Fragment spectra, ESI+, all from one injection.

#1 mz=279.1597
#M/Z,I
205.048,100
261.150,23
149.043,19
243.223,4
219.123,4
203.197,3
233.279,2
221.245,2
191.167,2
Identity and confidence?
The ion is C16H23O4+. A better scan would help confirm this. Much of the strong signal is not assigned to this ion. Retention time: 423 s.

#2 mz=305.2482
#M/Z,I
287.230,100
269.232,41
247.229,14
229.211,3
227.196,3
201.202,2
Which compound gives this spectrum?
Ion formula probably C20H33O2+. Another ion of the same compound would help confirm this. Much of the strong signal is not assigned to this ion. Retention time: 423 s.

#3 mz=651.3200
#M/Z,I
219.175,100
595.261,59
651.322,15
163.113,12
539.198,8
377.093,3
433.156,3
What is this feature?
Neutral losses: C4H8 to 595.261. Tentative formulas, best first: C30H51O15+ (96% of fragment height). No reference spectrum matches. Retention time: 427 s.

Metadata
MS platform: LTQ Velos ETD
Sample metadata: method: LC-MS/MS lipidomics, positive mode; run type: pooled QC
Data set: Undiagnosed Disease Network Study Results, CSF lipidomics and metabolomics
